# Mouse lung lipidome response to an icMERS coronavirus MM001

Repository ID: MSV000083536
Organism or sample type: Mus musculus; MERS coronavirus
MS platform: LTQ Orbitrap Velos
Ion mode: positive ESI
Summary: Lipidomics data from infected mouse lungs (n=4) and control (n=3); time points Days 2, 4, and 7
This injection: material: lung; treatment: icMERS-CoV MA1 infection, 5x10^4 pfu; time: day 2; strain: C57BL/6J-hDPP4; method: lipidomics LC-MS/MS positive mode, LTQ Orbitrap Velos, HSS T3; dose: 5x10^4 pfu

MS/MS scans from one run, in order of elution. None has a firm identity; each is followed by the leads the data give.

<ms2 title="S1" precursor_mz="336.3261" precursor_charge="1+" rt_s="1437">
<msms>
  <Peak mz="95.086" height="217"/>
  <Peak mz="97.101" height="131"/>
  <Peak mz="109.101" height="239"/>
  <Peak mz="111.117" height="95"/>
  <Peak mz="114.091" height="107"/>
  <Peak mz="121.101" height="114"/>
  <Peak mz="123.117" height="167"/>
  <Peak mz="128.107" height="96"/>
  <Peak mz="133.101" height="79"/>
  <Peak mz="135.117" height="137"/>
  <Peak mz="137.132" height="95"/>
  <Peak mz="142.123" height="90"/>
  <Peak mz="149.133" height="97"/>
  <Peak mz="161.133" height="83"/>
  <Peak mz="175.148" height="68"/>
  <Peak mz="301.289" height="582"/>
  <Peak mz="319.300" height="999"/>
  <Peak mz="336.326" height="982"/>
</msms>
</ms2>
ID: Ion formula C22H42NO+; adduct and structure open. Confidence 0.99.
Peaks: 95.086 = C7H11+ | 97.101 = C7H13+ | 109.101 = C8H13+ | 111.117 = C8H15+ | 114.091 = C6H12NO+ | 121.101 = C9H13+ | 123.117 = C9H15+ | 128.107 = C7H14NO+ | 133.101 = C10H13+ | 135.117 = C10H15+ | 137.132 = C10H17+ | 142.123 = C8H16NO+ | 149.133 = C11H17+ | 161.133 = C12H17+ | 175.148 = C13H19+ | 301.289 = C22H37+ (loss of H2O + NH3) | 319.300 = C22H39O+ (loss of NH3) | 336.326 = C22H42NO+ precursor

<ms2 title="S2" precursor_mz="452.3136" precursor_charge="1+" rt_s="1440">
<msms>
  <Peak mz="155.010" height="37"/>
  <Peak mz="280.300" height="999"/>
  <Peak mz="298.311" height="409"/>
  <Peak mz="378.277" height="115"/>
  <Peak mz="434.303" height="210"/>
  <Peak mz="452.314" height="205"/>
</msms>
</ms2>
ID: A weak lead: LPE O-17:1, C22H46NO6P, [M+H]+. Confidence 0.64.
Peaks: 280.300 = C19H38N+ | 298.311 = C19H40NO+ | 378.277 = C19H41NO4P+ (loss of C3H6O2) | 434.303 = C22H45NO5P+ (loss of H2O) | 452.314 = C22H47NO6P+ precursor

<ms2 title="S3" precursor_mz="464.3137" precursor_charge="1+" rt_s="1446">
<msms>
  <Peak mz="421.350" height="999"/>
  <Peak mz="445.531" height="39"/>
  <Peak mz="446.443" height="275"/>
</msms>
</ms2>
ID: Ion formula C23H47NO6P+; adduct and structure open. This scan alone may not settle the call. Much of the strong signal is not assigned to this ion.

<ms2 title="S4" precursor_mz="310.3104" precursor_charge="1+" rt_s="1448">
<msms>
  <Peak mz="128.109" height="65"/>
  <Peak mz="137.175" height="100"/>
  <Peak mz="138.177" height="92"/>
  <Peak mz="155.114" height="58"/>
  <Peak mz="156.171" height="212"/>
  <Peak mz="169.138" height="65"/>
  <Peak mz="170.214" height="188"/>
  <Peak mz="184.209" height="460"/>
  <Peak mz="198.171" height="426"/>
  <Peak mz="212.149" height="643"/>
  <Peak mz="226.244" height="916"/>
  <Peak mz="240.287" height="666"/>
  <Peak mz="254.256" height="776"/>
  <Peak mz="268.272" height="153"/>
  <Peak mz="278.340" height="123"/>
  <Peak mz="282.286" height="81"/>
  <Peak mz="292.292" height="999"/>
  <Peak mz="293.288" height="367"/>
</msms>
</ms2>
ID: Tentative composition C20H40NO+. This scan alone may not settle the call.

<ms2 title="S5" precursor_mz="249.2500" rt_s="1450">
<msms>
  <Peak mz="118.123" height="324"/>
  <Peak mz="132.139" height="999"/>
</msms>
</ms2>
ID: No formula scored well. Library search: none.

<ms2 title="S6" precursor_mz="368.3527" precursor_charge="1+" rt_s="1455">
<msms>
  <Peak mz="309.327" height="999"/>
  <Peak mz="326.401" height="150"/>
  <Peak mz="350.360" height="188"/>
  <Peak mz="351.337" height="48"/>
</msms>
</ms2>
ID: Tentative composition C23H46NO2+. This scan alone may not settle the call. Much of the strong signal is not assigned to this ion.

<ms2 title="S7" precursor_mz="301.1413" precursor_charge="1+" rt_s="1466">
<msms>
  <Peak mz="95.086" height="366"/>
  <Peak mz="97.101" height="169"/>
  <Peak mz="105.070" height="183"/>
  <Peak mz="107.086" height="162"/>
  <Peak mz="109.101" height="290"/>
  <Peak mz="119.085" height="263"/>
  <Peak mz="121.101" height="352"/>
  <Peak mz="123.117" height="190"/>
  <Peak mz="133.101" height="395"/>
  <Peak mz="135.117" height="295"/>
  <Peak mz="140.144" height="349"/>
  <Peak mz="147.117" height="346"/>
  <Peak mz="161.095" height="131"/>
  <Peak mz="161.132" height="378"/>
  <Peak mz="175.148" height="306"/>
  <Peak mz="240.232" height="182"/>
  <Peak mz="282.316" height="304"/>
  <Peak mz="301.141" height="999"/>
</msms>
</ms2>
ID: Tentative composition C16H22NaO4+. The call may need more than this one scan. Confidence 0.75.
Ranked candidates for C16H22O4 [M+Na]+: Diisobutyl phthalate, CC(C)COC(=O)c1ccccc1C(=O)OCC(C)C 0.14 | Dibutyl terephthalate, CCCCOC(=O)c1ccc(C(=O)OCCCC)cc1 0.05 | something else 0.81
Peaks: 95.086 = C7H11+ | 97.101 = C7H13+ | 105.070 = C8H9+ | 107.086 = C8H11+ | 109.101 = C8H13+ | 119.085 = C9H11+ | 121.101 = C9H13+ | 123.117 = C9H15+ | 133.101 = C10H13+ | 135.117 = C10H15+ | 147.117 = C11H15+ | 161.095 = C11H13O+ | 161.132 = C12H17+ | 175.148 = C13H19+ | 301.141 = C16H22NaO4+ precursor

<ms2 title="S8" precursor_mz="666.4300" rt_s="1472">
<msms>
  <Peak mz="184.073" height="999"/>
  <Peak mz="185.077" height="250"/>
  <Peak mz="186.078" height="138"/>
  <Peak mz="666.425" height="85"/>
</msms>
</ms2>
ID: A weak lead: PC 25:1;O2, C33H64NO10P, [M+H]+. Confidence 0.59.
Peaks: 184.073 = C5H15NO4P+ | 186.078 = C8H12NO4+

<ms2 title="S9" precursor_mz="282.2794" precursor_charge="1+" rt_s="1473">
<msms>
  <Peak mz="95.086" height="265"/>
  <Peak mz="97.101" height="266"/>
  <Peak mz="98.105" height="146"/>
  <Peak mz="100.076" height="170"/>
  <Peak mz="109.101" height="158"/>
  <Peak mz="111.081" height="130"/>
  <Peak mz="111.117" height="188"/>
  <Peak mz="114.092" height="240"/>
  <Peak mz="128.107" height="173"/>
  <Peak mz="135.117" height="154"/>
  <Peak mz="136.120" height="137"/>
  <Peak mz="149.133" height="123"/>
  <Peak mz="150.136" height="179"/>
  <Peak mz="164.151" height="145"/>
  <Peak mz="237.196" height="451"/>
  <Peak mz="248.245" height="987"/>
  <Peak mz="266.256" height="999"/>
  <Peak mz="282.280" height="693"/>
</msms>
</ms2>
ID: Ion formula C18H36NO+; adduct and structure open. Much of the strong signal is not assigned to this ion.

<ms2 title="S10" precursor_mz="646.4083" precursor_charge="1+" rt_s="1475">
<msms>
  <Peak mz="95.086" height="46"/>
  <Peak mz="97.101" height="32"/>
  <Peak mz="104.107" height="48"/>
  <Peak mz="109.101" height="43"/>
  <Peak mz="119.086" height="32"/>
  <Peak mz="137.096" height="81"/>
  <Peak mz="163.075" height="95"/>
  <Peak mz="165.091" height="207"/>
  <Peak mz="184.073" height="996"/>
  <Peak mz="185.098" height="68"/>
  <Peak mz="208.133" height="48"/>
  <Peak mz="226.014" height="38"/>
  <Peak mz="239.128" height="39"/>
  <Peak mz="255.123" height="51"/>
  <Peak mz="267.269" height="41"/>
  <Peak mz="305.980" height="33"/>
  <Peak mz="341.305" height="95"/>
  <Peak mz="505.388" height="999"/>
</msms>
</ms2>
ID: Tentative composition C33H61NO9P+. Confidence 0.90.
Peaks: 95.086 = C7H11+ | 104.107 = C5H14NO+ | 109.101 = C8H13+ | 137.096 = C9H13O+ | 163.075 = C10H11O2+ | 165.091 = C10H13O2+ | 184.073 = C5H15NO4P+ | 208.133 = C12H18NO2+ | 255.123 = C13H19O5+ | 267.269 = C18H35O+ | 341.305 = C21H41O3+ | 505.388 = C31H53O5+

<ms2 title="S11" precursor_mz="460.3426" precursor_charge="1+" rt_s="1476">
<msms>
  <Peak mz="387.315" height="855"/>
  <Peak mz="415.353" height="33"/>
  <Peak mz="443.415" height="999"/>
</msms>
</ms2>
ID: Ion formula C28H46NO4+; adduct and structure open. This scan alone may not settle the call.

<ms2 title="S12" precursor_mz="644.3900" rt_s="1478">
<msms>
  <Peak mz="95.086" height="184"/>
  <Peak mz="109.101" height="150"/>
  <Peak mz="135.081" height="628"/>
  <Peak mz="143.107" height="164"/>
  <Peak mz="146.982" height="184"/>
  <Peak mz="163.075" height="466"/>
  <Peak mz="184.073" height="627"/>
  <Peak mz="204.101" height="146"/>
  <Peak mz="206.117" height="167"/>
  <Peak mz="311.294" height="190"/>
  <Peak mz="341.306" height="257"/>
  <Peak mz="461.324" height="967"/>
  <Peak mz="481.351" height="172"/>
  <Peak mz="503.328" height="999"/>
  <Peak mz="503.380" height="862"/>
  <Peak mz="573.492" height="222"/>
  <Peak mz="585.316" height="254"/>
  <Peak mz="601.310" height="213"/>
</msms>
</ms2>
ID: Neutral losses: C3H9N to 585.316. By mass alone: 109.101 C8H13+, 95.086 C7H11+. No formula scored well. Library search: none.

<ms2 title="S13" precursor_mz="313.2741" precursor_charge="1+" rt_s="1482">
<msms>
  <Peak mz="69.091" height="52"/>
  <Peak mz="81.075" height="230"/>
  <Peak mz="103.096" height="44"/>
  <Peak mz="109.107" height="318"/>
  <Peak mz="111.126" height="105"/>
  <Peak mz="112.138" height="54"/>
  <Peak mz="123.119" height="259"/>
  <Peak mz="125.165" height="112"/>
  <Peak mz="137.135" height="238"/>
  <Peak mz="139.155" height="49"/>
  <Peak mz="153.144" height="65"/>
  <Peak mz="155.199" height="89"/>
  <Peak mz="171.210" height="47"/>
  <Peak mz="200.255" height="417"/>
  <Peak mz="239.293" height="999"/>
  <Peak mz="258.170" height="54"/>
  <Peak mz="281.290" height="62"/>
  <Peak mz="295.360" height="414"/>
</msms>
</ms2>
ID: Ion formula C19H37O3+; adduct and structure open. This scan alone may not settle the call. Much of the strong signal is not assigned to this ion.

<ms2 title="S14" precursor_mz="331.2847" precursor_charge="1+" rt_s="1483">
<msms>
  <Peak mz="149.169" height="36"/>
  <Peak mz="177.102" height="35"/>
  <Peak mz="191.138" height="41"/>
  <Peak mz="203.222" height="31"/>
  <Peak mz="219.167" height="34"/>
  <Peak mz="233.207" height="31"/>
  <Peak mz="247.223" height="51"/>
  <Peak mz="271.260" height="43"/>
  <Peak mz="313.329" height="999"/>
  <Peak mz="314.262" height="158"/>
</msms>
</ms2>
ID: Tentative composition C19H39O4+. This ion alone may not settle the call. Much of the strong signal is not assigned to this ion.

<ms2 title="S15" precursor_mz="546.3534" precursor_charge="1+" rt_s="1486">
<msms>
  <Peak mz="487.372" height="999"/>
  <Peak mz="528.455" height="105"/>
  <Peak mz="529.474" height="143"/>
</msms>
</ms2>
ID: Ion formula C26H54NNaO7P+; adduct and structure open. This ion alone may not settle the call. Much of the strong signal is not assigned to this ion.
